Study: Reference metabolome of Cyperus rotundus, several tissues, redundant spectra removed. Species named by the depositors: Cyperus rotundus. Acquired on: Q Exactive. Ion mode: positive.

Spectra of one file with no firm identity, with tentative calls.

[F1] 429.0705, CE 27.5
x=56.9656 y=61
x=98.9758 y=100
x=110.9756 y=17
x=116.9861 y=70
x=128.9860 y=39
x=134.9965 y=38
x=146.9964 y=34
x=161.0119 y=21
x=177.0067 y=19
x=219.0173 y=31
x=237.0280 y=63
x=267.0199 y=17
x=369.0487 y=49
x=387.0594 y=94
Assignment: Likely calcium adduct ion: CaC16H21O11+.

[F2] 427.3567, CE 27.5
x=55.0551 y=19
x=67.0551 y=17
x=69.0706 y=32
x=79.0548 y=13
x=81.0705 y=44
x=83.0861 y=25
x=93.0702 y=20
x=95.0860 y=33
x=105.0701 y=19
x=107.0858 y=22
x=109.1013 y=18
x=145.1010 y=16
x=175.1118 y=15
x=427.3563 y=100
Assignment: Likely formula C29H46O2 ([M+H]+, ion C29H47O2+).
Fragment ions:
- m/z 427.3563 C29H47O2+ (precursor)
- m/z 175.1118 C12H15O+
- m/z 145.1010 C11H13+
- m/z 109.1013 C8H13+
- m/z 107.0858 C8H11+
- m/z 105.0701 C8H9+
- m/z 95.0860 C7H11+
- m/z 93.0702 C7H9+
- m/z 83.0861 C6H11+
- m/z 81.0705 C6H9+
- m/z 79.0548 C6H7+
- m/z 69.0706 C5H9+
- m/z 67.0551 C5H7+
- m/z 55.0551 C4H7+

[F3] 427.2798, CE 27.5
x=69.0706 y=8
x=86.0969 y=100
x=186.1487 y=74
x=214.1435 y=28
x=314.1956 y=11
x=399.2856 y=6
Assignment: Likely formula C22H38N2O6 ([M+H]+, ion C22H39N2O6+).
Fragment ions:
- m/z 399.2856 C21H39N2O5+ (CO lost)
- m/z 314.1956 C16H28NO5+
- m/z 214.1435 C11H20NO3+
- m/z 186.1487 C10H20NO2+
- m/z 86.0969 C5H12N+
- m/z 69.0706 C5H9+
Chance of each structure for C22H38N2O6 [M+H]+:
- Angolide, CCC(C)C1N=C(O)C(C(C)C)OC(=O)C(C(C)CC)N=C(O)C(C(C)C)OC1=O (0.43)
- CC(C)C1OC(=O)C(C(C)C)N(C)C(=O)C(C(C)C)OC(=O)C(C(C)C)N(C)C1=O (0.16)
- none of these (0.41)

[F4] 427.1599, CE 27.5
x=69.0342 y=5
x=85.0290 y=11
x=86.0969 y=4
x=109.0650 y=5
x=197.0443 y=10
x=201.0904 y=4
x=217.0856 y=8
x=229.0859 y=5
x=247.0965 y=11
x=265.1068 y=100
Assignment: Likely formula C20H26O10 ([M+H]+, ion C20H27O10+).
Fragment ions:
- m/z 265.1068 C14H17O5+
- m/z 247.0965 C14H15O4+
- m/z 229.0859 C14H13O3+
- m/z 217.0856 C13H13O3+
- m/z 201.0904 C13H13O2+
- m/z 197.0443 C9H9O5+
- m/z 109.0650 C7H9O+
- m/z 85.0290 C4H5O2+
- m/z 69.0342 C4H5O+

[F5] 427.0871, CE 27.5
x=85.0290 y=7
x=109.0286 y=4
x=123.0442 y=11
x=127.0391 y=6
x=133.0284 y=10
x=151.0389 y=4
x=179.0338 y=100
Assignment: [M+H]+ of C18H18O12; a weak lead is O=C(O)CC(=O)OCC1OC(Oc2cc3ccc(=O)oc3cc2O)C(O)C(O)C1O or something close to it.
Fragment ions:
- m/z 179.0338 C9H7O4+
- m/z 151.0389 C8H7O3+
- m/z 133.0284 C8H5O2+
- m/z 127.0391 C6H7O3+
- m/z 123.0442 C7H7O2+
- m/z 109.0286 C6H5O2+
- m/z 85.0290 C4H5O2+
Chance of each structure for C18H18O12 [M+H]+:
- O=C(O)CC(=O)OCC1OC(Oc2cc3ccc(=O)oc3cc2O)C(O)C(O)C1O (0.16)
- O=C(O)CC(=O)OCC1OC(Oc2c(O)ccc3ccc(=O)oc23)C(O)C(O)C1O (in silico) (0.06)
- O=C(O)CC(=O)OCC1OC(Oc2ccc3ccc(=O)oc3c2O)C(O)C(O)C1O (in silico) (0.06)
- none of these (0.72)

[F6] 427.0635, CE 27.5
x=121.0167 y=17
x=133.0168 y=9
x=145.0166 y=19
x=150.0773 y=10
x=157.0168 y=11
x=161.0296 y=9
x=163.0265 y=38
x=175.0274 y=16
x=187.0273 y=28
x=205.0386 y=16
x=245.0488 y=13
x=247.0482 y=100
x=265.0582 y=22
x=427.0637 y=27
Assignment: Small ions: 150.0773 C6H8N5+.

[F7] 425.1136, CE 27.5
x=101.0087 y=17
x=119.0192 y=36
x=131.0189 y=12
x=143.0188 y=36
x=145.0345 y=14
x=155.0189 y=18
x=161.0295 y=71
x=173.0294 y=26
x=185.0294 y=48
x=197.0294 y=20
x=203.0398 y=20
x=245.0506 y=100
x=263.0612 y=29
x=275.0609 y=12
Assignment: Mass differences fit C6H10O5 to 263.0612, C6H12O6 to 245.0506, C12H20O10 to 101.0087.

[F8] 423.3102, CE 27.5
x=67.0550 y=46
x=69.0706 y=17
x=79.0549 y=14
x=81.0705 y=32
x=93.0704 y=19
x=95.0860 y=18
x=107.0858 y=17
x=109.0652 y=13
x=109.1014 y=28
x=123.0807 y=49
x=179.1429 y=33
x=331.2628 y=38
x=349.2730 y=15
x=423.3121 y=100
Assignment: Likely formula C25H42O5 ([M+H]+, ion C25H43O5+).
Fragment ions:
- m/z 423.3121 C25H43O5+ (precursor)
- m/z 349.2730 C22H37O3+ (C3H6O2 lost)
- m/z 331.2628 C22H35O2+ (C3H8O3 lost)
- m/z 179.1429 C12H19O+
- m/z 123.0807 C8H11O+
- m/z 109.1014 C8H13+
- m/z 109.0652 C7H9O+
- m/z 107.0858 C8H11+
- m/z 95.0860 C7H11+
- m/z 93.0704 C7H9+
- m/z 81.0705 C6H9+
- m/z 79.0549 C6H7+
- m/z 69.0706 C5H9+
- m/z 67.0550 C5H7+
Chance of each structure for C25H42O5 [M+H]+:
- CCCCCc1oc(C=CCCCCCCCCC(=O)OCC(O)CO)c(C)c1C (in silico) (0.16)
- none of these (0.84)

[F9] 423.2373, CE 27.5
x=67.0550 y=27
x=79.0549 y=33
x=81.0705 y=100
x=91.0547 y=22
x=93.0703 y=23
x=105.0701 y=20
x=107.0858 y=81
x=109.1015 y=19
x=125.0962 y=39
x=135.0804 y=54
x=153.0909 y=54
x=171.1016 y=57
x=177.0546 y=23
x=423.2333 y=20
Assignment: Best ion formula, uncertain: C23H35O7+.
Fragment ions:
- m/z 423.2333 C23H35O7+ (precursor)
- m/z 177.0546 C10H9O3+
- m/z 171.1016 C9H15O3+
- m/z 153.0909 C9H13O2+
- m/z 135.0804 C9H11O+
- m/z 125.0962 C8H13O+
- m/z 109.1015 C8H13+
- m/z 107.0858 C8H11+
- m/z 105.0701 C8H9+
- m/z 93.0703 C7H9+
- m/z 91.0547 C7H7+
- m/z 81.0705 C6H9+
- m/z 79.0549 C6H7+
- m/z 67.0550 C5H7+

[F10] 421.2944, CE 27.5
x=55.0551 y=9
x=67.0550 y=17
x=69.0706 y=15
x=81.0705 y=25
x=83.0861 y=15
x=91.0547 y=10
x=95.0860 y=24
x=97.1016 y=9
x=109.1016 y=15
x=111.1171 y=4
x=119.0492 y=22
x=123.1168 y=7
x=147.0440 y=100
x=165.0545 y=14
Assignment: [M+H]+ of C25H40O5; a weak lead is O=C(C=Cc1ccc(O)cc1)OC(CCCCCCO)CCCCCCCCCO or something close to it.
Fragment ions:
- m/z 165.0545 C9H9O3+
- m/z 147.0440 C9H7O2+
- m/z 123.1168 C9H15+
- m/z 119.0492 C8H7O+
- m/z 111.1171 C8H15+
- m/z 109.1016 C8H13+
- m/z 97.1016 C7H13+
- m/z 95.0860 C7H11+
- m/z 91.0547 C7H7+
- m/z 83.0861 C6H11+
- m/z 81.0705 C6H9+
- m/z 69.0706 C5H9+
- m/z 67.0550 C5H7+
- m/z 55.0551 C4H7+
Chance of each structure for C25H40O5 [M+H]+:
- O=C(C=Cc1ccc(O)cc1)OC(CCCCCCO)CCCCCCCCCO (0.32)
- none of these (0.68)

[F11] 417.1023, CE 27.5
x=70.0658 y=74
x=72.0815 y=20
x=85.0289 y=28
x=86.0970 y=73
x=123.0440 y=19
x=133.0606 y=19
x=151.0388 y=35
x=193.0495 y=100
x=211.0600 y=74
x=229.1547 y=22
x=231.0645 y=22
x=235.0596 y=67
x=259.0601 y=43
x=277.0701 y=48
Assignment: Small ions: 123.0440 C7H7O2+, 86.0970 C5H12N+, 85.0289 C4H5O2+. Possible markers: 86.0970 (leucine or isoleucine immonium).

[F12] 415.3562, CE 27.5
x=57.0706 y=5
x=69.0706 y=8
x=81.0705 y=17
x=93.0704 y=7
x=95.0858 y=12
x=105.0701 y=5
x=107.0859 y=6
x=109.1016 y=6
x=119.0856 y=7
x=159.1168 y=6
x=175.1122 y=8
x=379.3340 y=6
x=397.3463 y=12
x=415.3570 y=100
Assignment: Likely formula C28H46O2 ([M+H]+, ion C28H47O2+).
Fragment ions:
- m/z 415.3570 C28H47O2+ (precursor)
- m/z 397.3463 C28H45O+ (H2O lost)
- m/z 175.1122 C12H15O+
- m/z 159.1168 C12H15+
- m/z 119.0856 C9H11+
- m/z 109.1016 C8H13+
- m/z 107.0859 C8H11+
- m/z 105.0701 C8H9+
- m/z 95.0858 C7H11+
- m/z 93.0704 C7H9+
- m/z 81.0705 C6H9+
- m/z 69.0706 C5H9+
- m/z 57.0706 C4H9+
Chance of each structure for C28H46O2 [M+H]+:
- 7-Ketocampesterol, CC(C)C(C)CCC(C)C1CCC2C3C(=O)C=C4CC(O)CCC4(C)C3CCC12C (0.12)
- CC(C)C(C)CCC(C)C1CCC2C3C(C=O)=C4CC(O)CCC4(C)C3CCC12C (0.10)
- 5a-Campestan-3,6-dion, CC(C)C(C)CCC(C)C1CCC2C3CC(=O)C4CC(=O)CCC4(C)C3CCC12C (0.04)
- CCC(CCCC1CCC2C3C(=O)C=C4CC(O)CCC4(C)C3CCC12C)C(C)C (0.04)
- CC(CCCC(C)(C)C)C1CCC2C3C(=O)C=C4CC(O)CCC4(C)C3CCC12C (0.03)
- none of these (0.67)

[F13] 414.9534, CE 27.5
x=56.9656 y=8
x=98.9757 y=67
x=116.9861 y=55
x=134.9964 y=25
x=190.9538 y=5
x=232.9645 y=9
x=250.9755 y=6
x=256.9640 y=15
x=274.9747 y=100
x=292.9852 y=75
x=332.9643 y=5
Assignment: Likely inorganic or metal-containing ion.

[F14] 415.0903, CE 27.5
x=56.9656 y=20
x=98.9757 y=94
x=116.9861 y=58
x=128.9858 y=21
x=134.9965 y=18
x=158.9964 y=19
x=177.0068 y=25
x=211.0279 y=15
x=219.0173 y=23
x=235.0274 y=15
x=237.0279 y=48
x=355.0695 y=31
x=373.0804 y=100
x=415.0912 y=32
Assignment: Likely calcium adduct ion: CaC16H23O10+.

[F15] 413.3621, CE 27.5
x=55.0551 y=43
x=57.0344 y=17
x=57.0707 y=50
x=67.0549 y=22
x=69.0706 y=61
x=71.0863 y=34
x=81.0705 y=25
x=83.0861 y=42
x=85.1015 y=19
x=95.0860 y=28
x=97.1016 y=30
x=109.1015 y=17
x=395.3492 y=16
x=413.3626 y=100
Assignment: Composition C25H49O4+; not identified further.
Fragment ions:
- m/z 413.3626 C25H49O4+ (precursor)
- m/z 109.1015 C8H13+
- m/z 97.1016 C7H13+
- m/z 95.0860 C7H11+
- m/z 85.1015 C6H13+
- m/z 83.0861 C6H11+
- m/z 81.0705 C6H9+
- m/z 71.0863 C5H11+
- m/z 69.0706 C5H9+
- m/z 67.0549 C5H7+
- m/z 57.0707 C4H9+
- m/z 57.0344 C3H5O+
- m/z 55.0551 C4H7+

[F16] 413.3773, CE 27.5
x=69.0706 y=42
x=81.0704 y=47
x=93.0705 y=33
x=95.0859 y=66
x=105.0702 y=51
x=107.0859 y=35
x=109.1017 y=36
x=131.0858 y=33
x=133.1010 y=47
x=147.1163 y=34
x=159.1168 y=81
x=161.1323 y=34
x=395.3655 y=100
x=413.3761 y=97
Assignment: Composition C29H49O+; not identified further.
Fragment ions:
- m/z 413.3761 C29H49O+ (precursor)
- m/z 161.1323 C12H17+
- m/z 159.1168 C12H15+
- m/z 147.1163 C11H15+
- m/z 133.1010 C10H13+
- m/z 131.0858 C10H11+
- m/z 109.1017 C8H13+
- m/z 107.0859 C8H11+
- m/z 105.0702 C8H9+
- m/z 95.0859 C7H11+
- m/z 93.0705 C7H9+
- m/z 81.0704 C6H9+
- m/z 69.0706 C5H9+

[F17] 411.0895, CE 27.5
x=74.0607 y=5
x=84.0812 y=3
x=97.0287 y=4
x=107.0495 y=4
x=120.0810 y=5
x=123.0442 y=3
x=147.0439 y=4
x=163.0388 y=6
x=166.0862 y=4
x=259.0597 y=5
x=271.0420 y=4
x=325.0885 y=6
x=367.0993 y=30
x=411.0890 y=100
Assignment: Mass differences fit CO2 to 367.0993, C3H2O3 to 325.0885. Small ions: 123.0442 C7H7O2+, 120.0810 C8H10N+, 107.0495 C7H7O+, 97.0287 C5H5O2+, 84.0812 C5H10N+. Possible markers: 120.0810 (phenylalanine immonium).

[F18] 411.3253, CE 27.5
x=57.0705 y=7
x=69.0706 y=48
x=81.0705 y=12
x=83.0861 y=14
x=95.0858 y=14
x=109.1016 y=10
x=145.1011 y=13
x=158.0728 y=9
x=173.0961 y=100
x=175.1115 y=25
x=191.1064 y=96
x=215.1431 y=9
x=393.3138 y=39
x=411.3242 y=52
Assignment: Best ion formula, uncertain: C28H43O2+. The call may need more than this one scan.
Fragment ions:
- m/z 411.3242 C28H43O2+ (precursor)
- m/z 215.1431 C15H19O+
- m/z 191.1064 C12H15O2+
- m/z 175.1115 C12H15O+
- m/z 173.0961 C12H13O+
- m/z 145.1011 C11H13+
- m/z 109.1016 C8H13+
- m/z 95.0858 C7H11+
- m/z 83.0861 C6H11+
- m/z 81.0705 C6H9+
- m/z 69.0706 C5H9+
- m/z 57.0705 C4H9+
Chance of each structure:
- Ergosterol peroxide, CC(C)C(C)C=CC(C)C1CCC2C1(C)CCC1C23C=CC2(CC(O)CCC12C)OO3 as [M+H-H2O]+ (0.16)
- C=C(CCC(C)C1CCC2C3=C(CCC21C)C1(C)CCC(O)CC1=CC3=O)C(C)C as [M+H]+ (in silico) (0.08)
- none of these (0.76)

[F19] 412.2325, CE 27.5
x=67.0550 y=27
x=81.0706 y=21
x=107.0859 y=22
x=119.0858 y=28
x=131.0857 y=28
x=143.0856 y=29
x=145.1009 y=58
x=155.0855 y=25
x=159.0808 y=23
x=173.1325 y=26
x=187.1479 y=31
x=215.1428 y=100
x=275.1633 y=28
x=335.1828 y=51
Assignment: Likely formula C21H30O7 ([M+NH4]+, ion C21H34NO7+).
Fragment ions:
- m/z 275.1633 C17H23O3+
- m/z 215.1428 C15H19O+
- m/z 187.1479 C14H19+
- m/z 173.1325 C13H17+
- m/z 159.0808 C11H11O+
- m/z 155.0855 C12H11+
- m/z 145.1009 C11H13+
- m/z 143.0856 C11H11+
- m/z 131.0857 C10H11+
- m/z 119.0858 C9H11+
- m/z 107.0859 C8H11+
- m/z 81.0706 C6H9+
- m/z 67.0550 C5H7+

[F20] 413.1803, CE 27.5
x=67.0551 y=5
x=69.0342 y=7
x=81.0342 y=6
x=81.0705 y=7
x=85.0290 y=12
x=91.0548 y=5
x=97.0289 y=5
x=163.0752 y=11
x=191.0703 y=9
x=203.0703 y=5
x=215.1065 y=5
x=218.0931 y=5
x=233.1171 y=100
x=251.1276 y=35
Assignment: Likely formula C20H28O9 ([M+H]+, ion C20H29O9+).
Fragment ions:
- m/z 251.1276 C14H19O4+
- m/z 233.1171 C14H17O3+
- m/z 215.1065 C14H15O2+
- m/z 203.0703 C12H11O3+
- m/z 191.0703 C11H11O3+
- m/z 163.0752 C10H11O2+
- m/z 97.0289 C5H5O2+
- m/z 91.0548 C7H7+
- m/z 85.0290 C4H5O2+
- m/z 81.0705 C6H9+
- m/z 81.0342 C5H5O+
- m/z 69.0342 C4H5O+
- m/z 67.0551 C5H7+

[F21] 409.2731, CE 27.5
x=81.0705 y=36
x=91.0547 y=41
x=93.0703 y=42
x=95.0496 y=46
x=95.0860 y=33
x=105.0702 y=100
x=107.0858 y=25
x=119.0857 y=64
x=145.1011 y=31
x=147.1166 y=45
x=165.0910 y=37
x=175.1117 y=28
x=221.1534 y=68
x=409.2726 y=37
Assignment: Likely formula C27H36O3 ([M+H]+, ion C27H37O3+).
Fragment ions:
- m/z 409.2726 C27H37O3+ (precursor)
- m/z 221.1534 C14H21O2+
- m/z 175.1117 C12H15O+
- m/z 165.0910 C10H13O2+
- m/z 147.1166 C11H15+
- m/z 145.1011 C11H13+
- m/z 119.0857 C9H11+
- m/z 107.0858 C8H11+
- m/z 105.0702 C8H9+
- m/z 95.0860 C7H11+
- m/z 95.0496 C6H7O+
- m/z 93.0703 C7H9+
- m/z 91.0547 C7H7+
- m/z 81.0705 C6H9+
Chance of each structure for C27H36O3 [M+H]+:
- Apo-10'-violaxanthal, CC(C=CC=O)=CC=CC=C(C)C=CC=C(C)C=CC12OC1(C)CC(O)CC2(C)C (0.23)
- CC(C=CC=O)=CC=CC=C(C)C=CC=C(C)C1C=C2C(C)(C)CC(O)CC2(C)O1 (in silico) (0.05)
- CC(=O)CCCC(C)(C)C(=O)C=CC(C)=CC=CC(C)=CC=CC=C(C)C=CC=O (0.03)
- none of these (0.69)

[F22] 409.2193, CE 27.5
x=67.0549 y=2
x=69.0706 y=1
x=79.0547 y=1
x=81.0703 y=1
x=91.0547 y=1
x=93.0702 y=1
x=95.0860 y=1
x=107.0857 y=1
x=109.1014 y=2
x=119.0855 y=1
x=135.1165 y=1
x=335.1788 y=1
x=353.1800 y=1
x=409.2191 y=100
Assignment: Best ion formula, uncertain: C20H34NaO7+.
Fragment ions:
- m/z 409.2191 C20H34NaO7+ (precursor)
- m/z 135.1165 C10H15+
- m/z 119.0855 C9H11+
- m/z 109.1014 C8H13+
- m/z 107.0857 C8H11+
- m/z 95.0860 C7H11+
- m/z 93.0702 C7H9+
- m/z 91.0547 C7H7+
- m/z 81.0703 C6H9+
- m/z 79.0547 C6H7+
- m/z 69.0706 C5H9+
- m/z 67.0549 C5H7+

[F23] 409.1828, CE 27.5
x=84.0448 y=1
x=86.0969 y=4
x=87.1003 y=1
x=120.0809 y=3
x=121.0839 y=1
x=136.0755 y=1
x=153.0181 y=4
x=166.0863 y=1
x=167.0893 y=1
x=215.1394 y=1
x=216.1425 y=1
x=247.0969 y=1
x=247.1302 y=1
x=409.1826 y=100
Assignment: Mass differences fit C6H10O5 to 247.1302. Small ions: 136.0755 C8H10NO+, 120.0809 C8H10N+, 86.0969 C5H12N+, 84.0448 C4H6NO+. Possible markers: 136.0755 (tyrosine immonium), 120.0809 (phenylalanine immonium), 86.0969 (leucine or isoleucine immonium).

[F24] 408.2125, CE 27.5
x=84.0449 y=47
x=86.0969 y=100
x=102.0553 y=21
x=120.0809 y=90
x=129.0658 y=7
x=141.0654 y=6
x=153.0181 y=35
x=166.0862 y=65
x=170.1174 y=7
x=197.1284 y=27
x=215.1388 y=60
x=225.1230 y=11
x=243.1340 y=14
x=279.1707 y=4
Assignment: [M+H]+ of C20H29N3O6; a weak lead is Glu-Ile-Phe, CCC(C)C(NC(=O)C(N)CCC(=O)O)C(=O)NC(Cc1ccccc1)C(=O)O or something close to it.
Fragment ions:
- m/z 279.1707 C15H23N2O3+
- m/z 243.1340 C11H19N2O4+
- m/z 225.1230 C11H17N2O3+
- m/z 215.1388 C10H19N2O3+
- m/z 197.1284 C10H17N2O2+
- m/z 170.1174 C9H16NO2+
- m/z 166.0862 C9H12NO2+
- m/z 153.0181 C7H5O4+
- m/z 141.0654 C6H9N2O2+
- m/z 129.0658 C5H9N2O2+
- m/z 120.0809 C8H10N+
- m/z 102.0553 C4H8NO2+
- m/z 86.0969 C5H12N+
- m/z 84.0449 C4H6NO+
Chance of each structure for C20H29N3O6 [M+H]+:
- Glu-Leu-Phe, CC(C)CC(NC(=O)C(N)CCC(=O)O)C(=O)NC(Cc1ccccc1)C(=O)O (0.30)
- Glu-Ile-Phe, CCC(C)C(NC(=O)C(N)CCC(=O)O)C(=O)NC(Cc1ccccc1)C(=O)O (0.28)
- none of these (0.42)

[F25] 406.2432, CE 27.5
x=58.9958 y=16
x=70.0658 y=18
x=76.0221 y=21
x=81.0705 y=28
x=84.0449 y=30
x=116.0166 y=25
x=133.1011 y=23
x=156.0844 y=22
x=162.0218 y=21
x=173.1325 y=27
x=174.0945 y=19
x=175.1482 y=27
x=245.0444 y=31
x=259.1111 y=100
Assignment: Small ions: 173.1325 C13H17+, 133.1011 C10H13+, 84.0449 C4H6NO+. Possible markers: 84.0449 (glutamate or glutamine fragment).

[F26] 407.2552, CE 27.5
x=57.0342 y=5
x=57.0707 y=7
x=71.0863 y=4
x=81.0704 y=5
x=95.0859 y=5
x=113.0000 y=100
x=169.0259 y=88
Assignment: Likely formula C20H39O6P ([M+H]+, ion C20H40O6P+).
Fragment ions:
- m/z 169.0259 C4H10O5P+
- m/z 113.0000 CH6O4P+
- m/z 95.0859 C7H11+
- m/z 81.0704 C6H9+
- m/z 71.0863 C5H11+
- m/z 57.0707 C4H9+
- m/z 57.0342 C3H5O+
Chance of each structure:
- CCCCCCCCCCCCCCCC(=O)OCC1COP(=O)(OC)O1 as [M+H]+ (in silico) (0.16)
- CCCCCCCCCCCCCCCC(=O)OCC(O)COP(=O)(O)OC as [M+H-H2O]+ (0.09)
- none of these (0.75)

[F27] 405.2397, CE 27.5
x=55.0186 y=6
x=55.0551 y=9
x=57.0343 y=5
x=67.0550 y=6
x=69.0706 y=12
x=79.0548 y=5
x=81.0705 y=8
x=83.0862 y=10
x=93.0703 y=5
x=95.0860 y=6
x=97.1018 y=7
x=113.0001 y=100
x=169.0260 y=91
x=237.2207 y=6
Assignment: Small ions: 97.1018 C7H13+, 95.0860 C7H11+. Candidate ion formulas, none certain: C20H38O6P+, score 0.38.

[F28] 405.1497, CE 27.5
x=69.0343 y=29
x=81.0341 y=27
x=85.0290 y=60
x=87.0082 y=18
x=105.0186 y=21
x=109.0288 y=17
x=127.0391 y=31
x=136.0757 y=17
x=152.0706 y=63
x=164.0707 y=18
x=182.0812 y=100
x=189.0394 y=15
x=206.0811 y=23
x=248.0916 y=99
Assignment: Likely formula C16H21NO10 ([M+NH4]+, ion C16H25N2O10+).
Fragment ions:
- m/z 248.0916 C13H14NO4+
- m/z 206.0811 C11H12NO3+
- m/z 189.0394 C7H9O6+
- m/z 182.0812 C9H12NO3+
- m/z 164.0707 C9H10NO2+
- m/z 152.0706 C8H10NO2+
- m/z 136.0757 C8H10NO+
- m/z 127.0391 C6H7O3+
- m/z 109.0288 C6H5O2+
- m/z 105.0186 C3H5O4+
- m/z 87.0082 C3H3O3+
- m/z 85.0290 C4H5O2+
- m/z 81.0341 C5H5O+
- m/z 69.0343 C4H5O+

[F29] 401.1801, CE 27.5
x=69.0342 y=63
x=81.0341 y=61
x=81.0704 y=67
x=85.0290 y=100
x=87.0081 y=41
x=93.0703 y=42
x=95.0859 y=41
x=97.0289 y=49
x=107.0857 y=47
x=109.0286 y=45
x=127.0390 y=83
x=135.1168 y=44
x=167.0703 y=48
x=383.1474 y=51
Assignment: Small ions: 135.1168 C10H15+, 127.0390 C6H7O3+, 109.0286 C6H5O2+, 107.0857 C8H11+, 97.0289 C5H5O2+, 95.0859 C7H11+, 93.0703 C7H9+, 87.0081 C3H3O3+, 85.0290 C4H5O2+, 81.0704 C6H9+.
